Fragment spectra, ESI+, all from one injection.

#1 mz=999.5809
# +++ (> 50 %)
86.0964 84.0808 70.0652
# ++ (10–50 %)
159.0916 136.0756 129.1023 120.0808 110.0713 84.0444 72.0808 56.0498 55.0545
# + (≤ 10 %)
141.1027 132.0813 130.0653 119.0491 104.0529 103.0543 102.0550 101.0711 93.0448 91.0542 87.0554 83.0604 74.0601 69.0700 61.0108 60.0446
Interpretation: Low-mass fragments fit 159.0916 C10H11N2+, 141.1027 C7H13N2O+, 130.0653 C9H8N+, 110.0713 C5H8N3+, 102.0550 C4H8NO2+, 101.0711 C4H9N2O+, 91.0542 C7H7+, 87.0554 C3H7N2O+, 86.0964 C5H12N+, 84.0808 C5H10N+, 84.0444 C4H6NO+, 83.0604 C4H7N2+, 74.0601 C3H8NO+, 72.0808 C4H10N+, 70.0652 C4H8N+, 69.0700 C5H9+, 60.0446 C2H6NO+, 56.0498 C3H6N+, 55.0545 C4H7+. Possible markers: 110.0713 (histidine immonium), 86.0964 (leucine or isoleucine immonium), 84.0808 (lysine or pipecolate immonium). tR 5.0 min.

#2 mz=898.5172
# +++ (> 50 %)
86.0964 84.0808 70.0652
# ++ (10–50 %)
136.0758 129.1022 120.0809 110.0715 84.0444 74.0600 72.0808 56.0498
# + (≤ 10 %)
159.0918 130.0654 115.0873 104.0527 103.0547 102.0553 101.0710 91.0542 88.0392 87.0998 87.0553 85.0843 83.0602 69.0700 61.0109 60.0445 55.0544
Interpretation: Low-mass fragments fit 159.0918 C10H11N2+, 115.0873 C5H11N2O+, 102.0553 C4H8NO2+, 101.0710 C4H9N2O+, 91.0542 C7H7+, 87.0553 C3H7N2O+, 86.0964 C5H12N+, 84.0808 C5H10N+, 84.0444 C4H6NO+, 83.0602 C4H7N2+, 74.0600 C3H8NO+, 72.0808 C4H10N+, 70.0652 C4H8N+, 69.0700 C5H9+, 60.0445 C2H6NO+, 56.0498 C3H6N+, 55.0544 C4H7+. Possible markers: 86.0964 (leucine or isoleucine immonium), 84.0808 (lysine or pipecolate immonium), 84.0444 (glutamate or glutamine fragment). tR 5.0 min.

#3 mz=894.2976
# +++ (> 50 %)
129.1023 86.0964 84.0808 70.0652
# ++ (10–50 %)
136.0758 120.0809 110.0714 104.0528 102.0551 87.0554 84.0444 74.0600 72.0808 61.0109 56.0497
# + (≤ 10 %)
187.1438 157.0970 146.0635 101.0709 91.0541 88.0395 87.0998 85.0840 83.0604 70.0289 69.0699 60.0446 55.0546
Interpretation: Low-mass fragments fit 110.0714 C5H8N3+, 102.0551 C4H8NO2+, 101.0709 C4H9N2O+, 91.0541 C7H7+, 88.0395 C3H6NO2+, 87.0554 C3H7N2O+, 86.0964 C5H12N+, 84.0808 C5H10N+, 84.0444 C4H6NO+, 83.0604 C4H7N2+, 74.0600 C3H8NO+, 72.0808 C4H10N+, 70.0652 C4H8N+, 70.0289 C3H4NO+, 69.0699 C5H9+, 60.0446 C2H6NO+, 56.0497 C3H6N+, 55.0546 C4H7+. Possible markers: 110.0714 (histidine immonium), 86.0964 (leucine or isoleucine immonium), 84.0808 (lysine or pipecolate immonium). tR 5.0 min.

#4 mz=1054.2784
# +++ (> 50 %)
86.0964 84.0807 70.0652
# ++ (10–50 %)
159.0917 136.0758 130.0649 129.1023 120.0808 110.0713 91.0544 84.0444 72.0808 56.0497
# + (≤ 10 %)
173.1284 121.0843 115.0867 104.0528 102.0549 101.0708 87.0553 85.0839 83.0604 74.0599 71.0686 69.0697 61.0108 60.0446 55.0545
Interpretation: Low-mass fragments fit 159.0917 C10H11N2+, 130.0649 C9H8N+, 115.0867 C5H11N2O+, 110.0713 C5H8N3+, 102.0549 C4H8NO2+, 101.0708 C4H9N2O+, 91.0544 C7H7+, 87.0553 C3H7N2O+, 86.0964 C5H12N+, 84.0807 C5H10N+, 84.0444 C4H6NO+, 83.0604 C4H7N2+, 74.0599 C3H8NO+, 72.0808 C4H10N+, 70.0652 C4H8N+, 60.0446 C2H6NO+, 56.0497 C3H6N+, 55.0545 C4H7+. Possible markers: 110.0713 (histidine immonium), 86.0964 (leucine or isoleucine immonium), 84.0807 (lysine or pipecolate immonium). tR 5.0 min.

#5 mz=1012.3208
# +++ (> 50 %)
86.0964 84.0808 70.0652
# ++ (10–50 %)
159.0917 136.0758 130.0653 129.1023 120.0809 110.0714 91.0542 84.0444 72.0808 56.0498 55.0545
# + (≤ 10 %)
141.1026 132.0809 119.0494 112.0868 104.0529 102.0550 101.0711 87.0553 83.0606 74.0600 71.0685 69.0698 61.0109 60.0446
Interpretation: Low-mass fragments fit 159.0917 C10H11N2+, 141.1026 C7H13N2O+, 132.0809 C9H10N+, 130.0653 C9H8N+, 102.0550 C4H8NO2+, 101.0711 C4H9N2O+, 91.0542 C7H7+, 87.0553 C3H7N2O+, 86.0964 C5H12N+, 84.0808 C5H10N+, 84.0444 C4H6NO+, 74.0600 C3H8NO+, 72.0808 C4H10N+, 70.0652 C4H8N+, 69.0698 C5H9+, 60.0446 C2H6NO+, 56.0498 C3H6N+, 55.0545 C4H7+. Possible markers: 159.0917 (tryptophan immonium), 86.0964 (leucine or isoleucine immonium), 84.0808 (lysine or pipecolate immonium). tR 5.0 min.

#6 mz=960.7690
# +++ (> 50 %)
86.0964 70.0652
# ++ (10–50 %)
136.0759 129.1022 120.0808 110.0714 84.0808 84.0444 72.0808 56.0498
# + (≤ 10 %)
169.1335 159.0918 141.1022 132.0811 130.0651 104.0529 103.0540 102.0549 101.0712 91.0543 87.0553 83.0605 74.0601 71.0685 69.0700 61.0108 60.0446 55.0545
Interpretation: Low-mass fragments fit 159.0918 C10H11N2+, 130.0651 C9H8N+, 110.0714 C5H8N3+, 103.0540 C8H7+, 102.0549 C4H8NO2+, 101.0712 C4H9N2O+, 91.0543 C7H7+, 87.0553 C3H7N2O+, 86.0964 C5H12N+, 84.0808 C5H10N+, 84.0444 C4H6NO+, 83.0605 C4H7N2+, 74.0601 C3H8NO+, 72.0808 C4H10N+, 70.0652 C4H8N+, 69.0700 C5H9+, 60.0446 C2H6NO+, 56.0498 C3H6N+, 55.0545 C4H7+. Possible markers: 110.0714 (histidine immonium), 86.0964 (leucine or isoleucine immonium), 84.0808 (lysine or pipecolate immonium). tR 5.0 min.

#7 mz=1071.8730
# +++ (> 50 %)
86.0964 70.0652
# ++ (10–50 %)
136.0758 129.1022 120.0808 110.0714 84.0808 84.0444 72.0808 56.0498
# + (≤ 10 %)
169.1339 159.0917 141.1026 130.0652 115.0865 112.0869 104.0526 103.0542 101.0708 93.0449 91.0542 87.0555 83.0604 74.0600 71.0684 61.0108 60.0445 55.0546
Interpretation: Low-mass fragments fit 159.0917 C10H11N2+, 130.0652 C9H8N+, 110.0714 C5H8N3+, 101.0708 C4H9N2O+, 93.0449 C5H5N2+, 91.0542 C7H7+, 86.0964 C5H12N+, 84.0808 C5H10N+, 84.0444 C4H6NO+, 83.0604 C4H7N2+, 74.0600 C3H8NO+, 72.0808 C4H10N+, 70.0652 C4H8N+, 56.0498 C3H6N+, 55.0546 C4H7+. Possible markers: 110.0714 (histidine immonium), 86.0964 (leucine or isoleucine immonium), 84.0808 (lysine or pipecolate immonium). tR 5.0 min.

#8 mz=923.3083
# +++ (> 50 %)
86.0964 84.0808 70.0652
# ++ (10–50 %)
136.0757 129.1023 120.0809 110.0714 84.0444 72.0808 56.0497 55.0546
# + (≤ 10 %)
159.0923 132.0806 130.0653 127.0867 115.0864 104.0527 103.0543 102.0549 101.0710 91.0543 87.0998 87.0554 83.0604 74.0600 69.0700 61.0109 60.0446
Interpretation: Low-mass fragments fit 159.0923 C10H11N2+, 130.0653 C9H8N+, 115.0864 C5H11N2O+, 103.0543 C8H7+, 102.0549 C4H8NO2+, 101.0710 C4H9N2O+, 91.0543 C7H7+, 87.0554 C3H7N2O+, 86.0964 C5H12N+, 84.0808 C5H10N+, 84.0444 C4H6NO+, 83.0604 C4H7N2+, 74.0600 C3H8NO+, 72.0808 C4H10N+, 70.0652 C4H8N+, 69.0700 C5H9+, 60.0446 C2H6NO+, 56.0497 C3H6N+, 55.0546 C4H7+. Possible markers: 86.0964 (leucine or isoleucine immonium), 84.0808 (lysine or pipecolate immonium), 84.0444 (glutamate or glutamine fragment). tR 5.0 min.

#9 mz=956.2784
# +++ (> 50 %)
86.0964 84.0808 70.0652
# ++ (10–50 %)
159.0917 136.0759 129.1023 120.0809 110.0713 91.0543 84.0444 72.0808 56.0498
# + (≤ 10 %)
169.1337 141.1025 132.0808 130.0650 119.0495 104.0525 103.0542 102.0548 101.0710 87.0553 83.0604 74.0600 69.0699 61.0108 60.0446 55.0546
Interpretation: Low-mass fragments fit 159.0917 C10H11N2+, 130.0650 C9H8N+, 110.0713 C5H8N3+, 102.0548 C4H8NO2+, 101.0710 C4H9N2O+, 91.0543 C7H7+, 87.0553 C3H7N2O+, 86.0964 C5H12N+, 84.0808 C5H10N+, 84.0444 C4H6NO+, 74.0600 C3H8NO+, 72.0808 C4H10N+, 70.0652 C4H8N+, 69.0699 C5H9+, 60.0446 C2H6NO+, 56.0498 C3H6N+, 55.0546 C4H7+. Possible markers: 110.0713 (histidine immonium), 86.0964 (leucine or isoleucine immonium), 84.0808 (lysine or pipecolate immonium). tR 5.0 min.

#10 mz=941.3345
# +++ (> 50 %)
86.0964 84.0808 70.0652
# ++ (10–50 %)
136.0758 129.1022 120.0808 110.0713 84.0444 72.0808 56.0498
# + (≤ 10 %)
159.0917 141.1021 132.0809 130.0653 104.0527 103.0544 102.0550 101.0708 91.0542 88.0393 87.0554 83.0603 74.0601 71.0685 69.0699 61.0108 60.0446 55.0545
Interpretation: Low-mass fragments fit 159.0917 C10H11N2+, 130.0653 C9H8N+, 110.0713 C5H8N3+, 102.0550 C4H8NO2+, 101.0708 C4H9N2O+, 91.0542 C7H7+, 87.0554 C3H7N2O+, 86.0964 C5H12N+, 84.0808 C5H10N+, 84.0444 C4H6NO+, 83.0603 C4H7N2+, 74.0601 C3H8NO+, 72.0808 C4H10N+, 70.0652 C4H8N+, 69.0699 C5H9+, 60.0446 C2H6NO+, 56.0498 C3H6N+, 55.0545 C4H7+. Possible markers: 110.0713 (histidine immonium), 86.0964 (leucine or isoleucine immonium), 84.0808 (lysine or pipecolate immonium). tR 5.0 min.

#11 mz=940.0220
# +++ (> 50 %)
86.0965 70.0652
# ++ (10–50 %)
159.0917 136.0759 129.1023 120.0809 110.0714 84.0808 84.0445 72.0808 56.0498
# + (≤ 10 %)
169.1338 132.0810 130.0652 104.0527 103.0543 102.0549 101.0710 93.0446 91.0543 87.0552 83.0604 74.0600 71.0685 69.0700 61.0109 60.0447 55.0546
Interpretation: Low-mass fragments fit 159.0917 C10H11N2+, 130.0652 C9H8N+, 110.0714 C5H8N3+, 101.0710 C4H9N2O+, 91.0543 C7H7+, 86.0965 C5H12N+, 84.0808 C5H10N+, 84.0445 C4H6NO+, 83.0604 C4H7N2+, 74.0600 C3H8NO+, 72.0808 C4H10N+, 70.0652 C4H8N+, 69.0700 C5H9+, 60.0447 C2H6NO+, 56.0498 C3H6N+, 55.0546 C4H7+. Possible markers: 110.0714 (histidine immonium), 86.0965 (leucine or isoleucine immonium), 84.0808 (lysine or pipecolate immonium). tR 5.0 min.

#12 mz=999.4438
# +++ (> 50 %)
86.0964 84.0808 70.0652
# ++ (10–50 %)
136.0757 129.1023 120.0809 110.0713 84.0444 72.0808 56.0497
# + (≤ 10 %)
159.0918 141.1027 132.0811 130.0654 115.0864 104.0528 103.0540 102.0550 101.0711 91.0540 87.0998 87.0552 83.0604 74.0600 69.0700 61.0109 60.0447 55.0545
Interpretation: Low-mass fragments fit 159.0918 C10H11N2+, 132.0811 C9H10N+, 130.0654 C9H8N+, 110.0713 C5H8N3+, 102.0550 C4H8NO2+, 101.0711 C4H9N2O+, 91.0540 C7H7+, 87.0552 C3H7N2O+, 86.0964 C5H12N+, 84.0808 C5H10N+, 84.0444 C4H6NO+, 83.0604 C4H7N2+, 74.0600 C3H8NO+, 72.0808 C4H10N+, 70.0652 C4H8N+, 69.0700 C5H9+, 60.0447 C2H6NO+, 56.0497 C3H6N+, 55.0545 C4H7+. Possible markers: 110.0713 (histidine immonium), 86.0964 (leucine or isoleucine immonium), 84.0808 (lysine or pipecolate immonium). tR 5.0 min.

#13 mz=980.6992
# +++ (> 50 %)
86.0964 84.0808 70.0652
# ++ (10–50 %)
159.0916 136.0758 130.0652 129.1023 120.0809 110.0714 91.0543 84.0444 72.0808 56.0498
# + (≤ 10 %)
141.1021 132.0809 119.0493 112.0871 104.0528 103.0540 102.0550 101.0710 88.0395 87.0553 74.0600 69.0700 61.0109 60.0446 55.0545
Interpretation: Low-mass fragments fit 159.0916 C10H11N2+, 132.0809 C9H10N+, 130.0652 C9H8N+, 110.0714 C5H8N3+, 103.0540 C8H7+, 102.0550 C4H8NO2+, 101.0710 C4H9N2O+, 91.0543 C7H7+, 88.0395 C3H6NO2+, 87.0553 C3H7N2O+, 86.0964 C5H12N+, 84.0808 C5H10N+, 84.0444 C4H6NO+, 74.0600 C3H8NO+, 72.0808 C4H10N+, 70.0652 C4H8N+, 69.0700 C5H9+, 60.0446 C2H6NO+, 56.0498 C3H6N+, 55.0545 C4H7+. Possible markers: 159.0916 (tryptophan immonium), 110.0714 (histidine immonium), 91.0543 (benzyl or tropylium). tR 5.0 min.

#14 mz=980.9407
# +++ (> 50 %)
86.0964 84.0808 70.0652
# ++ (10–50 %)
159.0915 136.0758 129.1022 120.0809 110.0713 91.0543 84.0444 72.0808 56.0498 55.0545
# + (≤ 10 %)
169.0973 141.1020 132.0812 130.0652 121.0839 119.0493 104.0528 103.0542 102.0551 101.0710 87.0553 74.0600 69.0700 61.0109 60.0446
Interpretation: Low-mass fragments fit 169.0973 C8H13N2O2+, 159.0915 C10H11N2+, 132.0812 C9H10N+, 130.0652 C9H8N+, 110.0713 C5H8N3+, 103.0542 C8H7+, 102.0551 C4H8NO2+, 101.0710 C4H9N2O+, 91.0543 C7H7+, 87.0553 C3H7N2O+, 86.0964 C5H12N+, 84.0808 C5H10N+, 84.0444 C4H6NO+, 74.0600 C3H8NO+, 72.0808 C4H10N+, 70.0652 C4H8N+, 69.0700 C5H9+, 60.0446 C2H6NO+, 56.0498 C3H6N+, 55.0545 C4H7+. Possible markers: 159.0915 (tryptophan immonium), 110.0713 (histidine immonium), 86.0964 (leucine or isoleucine immonium). tR 5.0 min.

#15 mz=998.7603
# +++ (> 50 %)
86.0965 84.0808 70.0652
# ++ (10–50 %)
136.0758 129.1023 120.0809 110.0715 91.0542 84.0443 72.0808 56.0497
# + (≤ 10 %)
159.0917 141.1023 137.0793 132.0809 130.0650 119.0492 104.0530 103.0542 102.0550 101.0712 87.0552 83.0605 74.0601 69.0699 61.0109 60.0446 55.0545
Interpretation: Low-mass fragments fit 159.0917 C10H11N2+, 132.0809 C9H10N+, 130.0650 C9H8N+, 103.0542 C8H7+, 101.0712 C4H9N2O+, 91.0542 C7H7+, 86.0965 C5H12N+, 84.0808 C5H10N+, 84.0443 C4H6NO+, 83.0605 C4H7N2+, 74.0601 C3H8NO+, 72.0808 C4H10N+, 70.0652 C4H8N+, 69.0699 C5H9+, 60.0446 C2H6NO+, 56.0497 C3H6N+, 55.0545 C4H7+. Possible markers: 86.0965 (leucine or isoleucine immonium), 84.0808 (lysine or pipecolate immonium), 84.0443 (glutamate or glutamine fragment). tR 5.0 min.

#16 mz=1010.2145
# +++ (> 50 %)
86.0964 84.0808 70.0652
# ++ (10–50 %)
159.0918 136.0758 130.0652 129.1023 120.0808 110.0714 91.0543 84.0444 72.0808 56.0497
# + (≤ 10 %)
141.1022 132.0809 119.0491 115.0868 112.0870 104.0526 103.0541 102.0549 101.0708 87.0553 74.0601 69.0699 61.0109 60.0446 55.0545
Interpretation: Low-mass fragments fit 159.0918 C10H11N2+, 132.0809 C9H10N+, 130.0652 C9H8N+, 110.0714 C5H8N3+, 103.0541 C8H7+, 102.0549 C4H8NO2+, 101.0708 C4H9N2O+, 91.0543 C7H7+, 87.0553 C3H7N2O+, 86.0964 C5H12N+, 84.0808 C5H10N+, 84.0444 C4H6NO+, 74.0601 C3H8NO+, 72.0808 C4H10N+, 70.0652 C4H8N+, 69.0699 C5H9+, 60.0446 C2H6NO+, 56.0497 C3H6N+, 55.0545 C4H7+. Possible markers: 159.0918 (tryptophan immonium), 110.0714 (histidine immonium), 91.0543 (benzyl or tropylium). tR 5.0 min.

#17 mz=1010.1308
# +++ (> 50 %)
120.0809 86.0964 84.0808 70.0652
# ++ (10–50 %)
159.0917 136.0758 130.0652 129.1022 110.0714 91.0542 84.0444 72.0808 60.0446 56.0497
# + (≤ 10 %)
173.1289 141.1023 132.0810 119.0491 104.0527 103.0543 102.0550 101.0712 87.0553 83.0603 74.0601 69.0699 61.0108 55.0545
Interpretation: Low-mass fragments fit 159.0917 C10H11N2+, 141.1023 C7H13N2O+, 132.0810 C9H10N+, 130.0652 C9H8N+, 110.0714 C5H8N3+, 103.0543 C8H7+, 102.0550 C4H8NO2+, 101.0712 C4H9N2O+, 91.0542 C7H7+, 87.0553 C3H7N2O+, 86.0964 C5H12N+, 84.0808 C5H10N+, 84.0444 C4H6NO+, 83.0603 C4H7N2+, 74.0601 C3H8NO+, 72.0808 C4H10N+, 70.0652 C4H8N+, 69.0699 C5H9+, 60.0446 C2H6NO+, 56.0497 C3H6N+, 55.0545 C4H7+. Possible markers: 159.0917 (tryptophan immonium), 110.0714 (histidine immonium), 91.0542 (benzyl or tropylium). tR 5.0 min.

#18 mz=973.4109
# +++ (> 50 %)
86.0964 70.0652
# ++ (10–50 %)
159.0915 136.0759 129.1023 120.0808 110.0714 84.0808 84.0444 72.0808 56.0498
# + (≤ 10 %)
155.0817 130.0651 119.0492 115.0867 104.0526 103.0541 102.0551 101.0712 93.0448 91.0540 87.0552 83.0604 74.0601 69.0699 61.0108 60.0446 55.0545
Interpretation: Low-mass fragments fit 159.0915 C10H11N2+, 130.0651 C9H8N+, 110.0714 C5H8N3+, 103.0541 C8H7+, 102.0551 C4H8NO2+, 101.0712 C4H9N2O+, 91.0540 C7H7+, 87.0552 C3H7N2O+, 86.0964 C5H12N+, 84.0808 C5H10N+, 84.0444 C4H6NO+, 83.0604 C4H7N2+, 74.0601 C3H8NO+, 72.0808 C4H10N+, 70.0652 C4H8N+, 69.0699 C5H9+, 60.0446 C2H6NO+, 56.0498 C3H6N+, 55.0545 C4H7+. Possible markers: 110.0714 (histidine immonium), 86.0964 (leucine or isoleucine immonium), 84.0808 (lysine or pipecolate immonium). tR 5.0 min.

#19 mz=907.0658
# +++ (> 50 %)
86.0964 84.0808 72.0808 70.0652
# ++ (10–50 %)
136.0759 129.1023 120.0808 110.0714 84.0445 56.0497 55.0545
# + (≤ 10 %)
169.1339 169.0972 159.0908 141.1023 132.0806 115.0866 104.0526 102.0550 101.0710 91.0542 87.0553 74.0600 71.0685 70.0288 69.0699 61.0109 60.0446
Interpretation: Low-mass fragments fit 141.1023 C7H13N2O+, 110.0714 C5H8N3+, 102.0550 C4H8NO2+, 101.0710 C4H9N2O+, 91.0542 C7H7+, 87.0553 C3H7N2O+, 86.0964 C5H12N+, 84.0808 C5H10N+, 84.0445 C4H6NO+, 74.0600 C3H8NO+, 72.0808 C4H10N+, 70.0652 C4H8N+, 70.0288 C3H4NO+, 69.0699 C5H9+, 60.0446 C2H6NO+, 56.0497 C3H6N+, 55.0545 C4H7+. Possible markers: 110.0714 (histidine immonium), 86.0964 (leucine or isoleucine immonium), 84.0808 (lysine or pipecolate immonium). tR 5.0 min.

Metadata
Sample origin: Mus musculus
Instrument: Q Exactive
Method: Q Exactive
Material: feces
Strain: C57BL/6J
Data set: Hyperglycemic Gut Antibiotic Resilience
